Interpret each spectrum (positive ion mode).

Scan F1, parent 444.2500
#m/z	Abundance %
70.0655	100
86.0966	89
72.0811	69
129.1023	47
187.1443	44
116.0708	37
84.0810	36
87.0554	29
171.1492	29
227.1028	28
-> Ranked ion formulas (unconfirmed): C24H34N3O5+ 0.70. Top candidate: [M+H]+ of C24H33N3O5. If C24H34N3O5+: main product ions: 227.1028 C10H15N2O4+, 187.1443 C9H19N2O2+, 171.1492 C9H19N2O+, 116.0708 C5H10NO2+, 87.0554 C3H7N2O+, 86.0966 C5H12N+, 84.0810 C5H10N+, 72.0811 C4H10N+, 70.0655 C4H8N+. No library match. RT 0.5 min.

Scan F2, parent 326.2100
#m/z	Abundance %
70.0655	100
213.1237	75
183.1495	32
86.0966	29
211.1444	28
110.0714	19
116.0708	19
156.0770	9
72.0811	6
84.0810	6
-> C16H28N3O4+; most likely C16H27N3O4 as [M+H]+. No structure assigned. RT 0.5 min.
Assigned peaks: m/z 70.0655 C4H8N+ | m/z 72.0811 C4H10N+ | m/z 84.0810 C5H10N+ | m/z 86.0966 C5H12N+ | m/z 110.0714 C5H8N3+ | m/z 116.0708 C5H10NO2+ | m/z 156.0770 C6H10N3O2+ | m/z 183.1495 C10H19N2O+ | m/z 211.1444 C11H19N2O2+ | m/z 213.1237 C10H17N2O3+
Candidates for C16H27N3O4 [M+H]+, with the chance of each: Ile-Pro-Pro, CCC(C)C(N)C(=O)N1CCCC1C(=O)N1CCCC1C(=O)O (11%) | Leu-Pro-Pro, CC(C)CC(N)C(=O)N1CCCC1C(=O)N1CCCC1C(=O)O (9%) | something else (80%)

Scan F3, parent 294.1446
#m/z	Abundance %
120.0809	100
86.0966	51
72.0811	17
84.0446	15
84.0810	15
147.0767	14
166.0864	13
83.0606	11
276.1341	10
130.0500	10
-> [M+H]+ of C14H19N3O4; a weak lead is Gln-Phe, NC(=O)CCC(N)C(=O)NC(Cc1ccccc1)C(=O)O or something close to it. Class: Carboxylic acids and derivatives. RT 0.5 min.
Assigned peaks: m/z 72.0811 C4H10N+ | m/z 83.0606 C4H7N2+ | m/z 84.0446 C4H6NO+ | m/z 84.0810 C5H10N+ | m/z 86.0966 C5H12N+ | m/z 120.0809 C8H10N+ | m/z 130.0500 C5H8NO3+ | m/z 147.0767 C5H11N2O3+ | m/z 166.0864 C9H12NO2+ | m/z 276.1341 C14H18N3O3+
Candidates for C14H19N3O4 [M+H]+, with the chance of each: Gln-Phe, NC(=O)CCC(N)C(=O)NC(Cc1ccccc1)C(=O)O (42%) | Phe-Gln, NC(=O)CCC(NC(=O)C(N)Cc1ccccc1)C(=O)O (3%) | something else (55%)

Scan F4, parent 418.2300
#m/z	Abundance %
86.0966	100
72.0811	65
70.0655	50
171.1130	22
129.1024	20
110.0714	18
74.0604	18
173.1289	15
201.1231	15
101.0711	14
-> Best ion formula, uncertain: C17H32N5O7+. This scan alone may not settle the call. RT 0.5 min.
Assigned peaks: m/z 70.0655 C4H8N+ | m/z 72.0811 C4H10N+ | m/z 74.0604 C3H8NO+ | m/z 86.0966 C5H12N+ | m/z 101.0711 C4H9N2O+ | m/z 110.0714 C5H8N3+ | m/z 171.1130 C8H15N2O2+ | m/z 173.1289 C8H17N2O2+ | m/z 201.1231 C9H17N2O3+

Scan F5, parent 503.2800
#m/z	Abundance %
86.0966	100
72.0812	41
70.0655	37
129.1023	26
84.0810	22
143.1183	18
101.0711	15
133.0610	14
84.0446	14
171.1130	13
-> Best ion formula, uncertain: C21H39N6O8+. This ion alone may not settle the call. RT 0.5 min.
Assigned peaks: m/z 70.0655 C4H8N+ | m/z 72.0812 C4H10N+ | m/z 84.0446 C4H6NO+ | m/z 84.0810 C5H10N+ | m/z 86.0966 C5H12N+ | m/z 101.0711 C4H9N2O+ | m/z 133.0610 C4H9N2O3+ | m/z 143.1183 C7H15N2O+ | m/z 171.1130 C8H15N2O2+

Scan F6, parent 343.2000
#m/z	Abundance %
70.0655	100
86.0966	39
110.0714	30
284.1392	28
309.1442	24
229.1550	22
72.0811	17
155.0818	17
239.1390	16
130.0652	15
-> Small ions: 155.0818 C7H11N2O2+, 130.0652 C9H8N+, 110.0714 C5H8N3+, 86.0966 C5H12N+, 72.0811 C4H10N+, 70.0655 C4H8N+. Possible markers: 130.0652 (indole methylene), 110.0714 (histidine immonium), 86.0966 (leucine or isoleucine immonium). No formula scored well. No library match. RT 0.5 min.

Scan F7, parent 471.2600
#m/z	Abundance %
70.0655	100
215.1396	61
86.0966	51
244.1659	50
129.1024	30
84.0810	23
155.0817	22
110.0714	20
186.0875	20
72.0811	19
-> Small ions: 155.0817 C7H11N2O2+, 110.0714 C5H8N3+, 86.0966 C5H12N+, 84.0810 C5H10N+, 72.0811 C4H10N+, 70.0655 C4H8N+. Possible markers: 110.0714 (histidine immonium), 86.0966 (leucine or isoleucine immonium), 84.0810 (lysine or pipecolate immonium). Ranked ion formulas (unconfirmed): C25H35N4O5+ 0.20. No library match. RT 0.5 min.

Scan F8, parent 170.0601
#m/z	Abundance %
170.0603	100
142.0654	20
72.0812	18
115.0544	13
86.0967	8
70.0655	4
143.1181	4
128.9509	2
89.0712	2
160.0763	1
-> The ion is C11H8NO+. RT 0.5 min.

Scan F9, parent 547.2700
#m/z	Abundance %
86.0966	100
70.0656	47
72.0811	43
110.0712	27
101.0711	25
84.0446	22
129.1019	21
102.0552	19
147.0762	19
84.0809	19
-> Best ion formula, uncertain: C22H39N6O10+. This scan alone may not settle the call. RT 0.5 min.
Assigned peaks: m/z 70.0656 C4H8N+ | m/z 72.0811 C4H10N+ | m/z 84.0446 C4H6NO+ | m/z 84.0809 C5H10N+ | m/z 86.0966 C5H12N+ | m/z 101.0711 C4H9N2O+ | m/z 102.0552 C4H8NO2+ | m/z 110.0712 C5H8N3+ | m/z 147.0762 C5H11N2O3+

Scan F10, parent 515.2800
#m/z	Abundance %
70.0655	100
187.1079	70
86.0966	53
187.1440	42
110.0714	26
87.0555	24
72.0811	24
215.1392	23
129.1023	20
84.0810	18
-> Best ion formula, uncertain: C22H39N6O8+. This scan alone may not settle the call. RT 0.5 min.
Assigned peaks: m/z 70.0655 C4H8N+ | m/z 72.0811 C4H10N+ | m/z 84.0810 C5H10N+ | m/z 86.0966 C5H12N+ | m/z 87.0555 C3H7N2O+ | m/z 110.0714 C5H8N3+ | m/z 187.1079 C8H15N2O3+ | m/z 187.1440 C9H19N2O2+ | m/z 215.1392 C10H19N2O3+

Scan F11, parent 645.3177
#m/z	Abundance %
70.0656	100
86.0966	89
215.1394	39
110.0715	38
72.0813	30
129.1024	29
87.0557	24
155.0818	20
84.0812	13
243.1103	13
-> C26H45N8O11+; most likely C26H44N8O11 as [M+H]+. No structure assigned. This scan alone may not settle the call. RT 0.5 min.
Assigned peaks: m/z 70.0656 C4H8N+ | m/z 72.0813 C4H10N+ | m/z 84.0812 C5H10N+ | m/z 86.0966 C5H12N+ | m/z 87.0557 C3H7N2O+ | m/z 110.0715 C5H8N3+ | m/z 155.0818 C7H11N2O2+ | m/z 215.1394 C10H19N2O3+ | m/z 243.1103 C10H11N8+

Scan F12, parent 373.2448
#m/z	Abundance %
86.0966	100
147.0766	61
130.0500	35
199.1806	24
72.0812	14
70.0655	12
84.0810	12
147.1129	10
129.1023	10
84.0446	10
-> [M+H]+ of C17H32N4O5; a weak lead is Ile-Ile-Gln, CCC(C)C(N)C(=O)NC(C(=O)NC(CCC(N)=O)C(=O)O)C(C)CC or something close to it. RT 0.5 min.
Assigned peaks: m/z 70.0655 C4H8N+ | m/z 72.0812 C4H10N+ | m/z 84.0446 C4H6NO+ | m/z 84.0810 C5H10N+ | m/z 86.0966 C5H12N+ | m/z 130.0500 C5H8NO3+ | m/z 147.0766 C5H11N2O3+ | m/z 147.1129 C6H15N2O2+ | m/z 199.1806 C11H23N2O+
Candidates for C17H32N4O5 [M+H]+, with the chance of each: Ile-Ile-Gln, CCC(C)C(N)C(=O)NC(C(=O)NC(CCC(N)=O)C(=O)O)C(C)CC (12%) | Ile-Leu-Gln, CCC(C)C(N)C(=O)NC(CC(C)C)C(=O)NC(CCC(N)=O)C(=O)O (4%) | Leu-Leu-Gln, CC(C)CC(N)C(=O)NC(CC(C)C)C(=O)NC(CCC(N)=O)C(=O)O (3%) | something else (81%)

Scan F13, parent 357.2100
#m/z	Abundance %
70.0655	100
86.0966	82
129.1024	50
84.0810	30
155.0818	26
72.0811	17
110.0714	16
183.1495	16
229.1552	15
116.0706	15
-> Small ions: 155.0818 C7H11N2O2+, 116.0706 C5H10NO2+, 110.0714 C5H8N3+, 86.0966 C5H12N+, 84.0810 C5H10N+, 72.0811 C4H10N+, 70.0655 C4H8N+. Possible markers: 110.0714 (histidine immonium), 86.0966 (leucine or isoleucine immonium), 84.0810 (lysine or pipecolate immonium). No formula scored well. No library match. RT 0.5 min.

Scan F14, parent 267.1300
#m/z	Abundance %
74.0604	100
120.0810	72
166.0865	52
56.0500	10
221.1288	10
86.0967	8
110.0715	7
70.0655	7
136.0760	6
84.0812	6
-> Small ions: 86.0967 C5H12N+, 84.0812 C5H10N+, 74.0604 C3H8NO+, 70.0655 C4H8N+, 56.0500 C3H6N+. No formula scored well. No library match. RT 0.5 min.

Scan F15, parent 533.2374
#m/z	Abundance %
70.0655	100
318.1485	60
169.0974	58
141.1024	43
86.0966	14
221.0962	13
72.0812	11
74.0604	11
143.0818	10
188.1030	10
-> C21H37N6O8S+; most likely C21H36N6O8S as [M+H]+. No structure assigned. RT 0.5 min.
Assigned peaks: m/z 70.0655 C4H8N+ | m/z 72.0812 C4H10N+ | m/z 74.0604 C3H8NO+ | m/z 86.0966 C5H12N+ | m/z 141.1024 C7H13N2O+ | m/z 143.0818 C6H11N2O2+ | m/z 169.0974 C8H13N2O2+ | m/z 188.1030 C7H14N3O3+ | m/z 318.1485 C13H24N3O4S+
Candidates for C21H36N6O8S [M+H]+, with the chance of each: CSCCC(NC(=O)C(C)NC(=O)C1CCCN1C(=O)C(NC(=O)C(N)CC(N)=O)C(C)O)C(=O)O (in silico) (11%) | something else (89%)

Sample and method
Species: Mus musculus
Acquired on: Q Exactive
Sample: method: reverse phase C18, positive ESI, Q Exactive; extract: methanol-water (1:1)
Study: ABX 3D Mouse Plates 1-16
Keywords: 3DMouse
Repository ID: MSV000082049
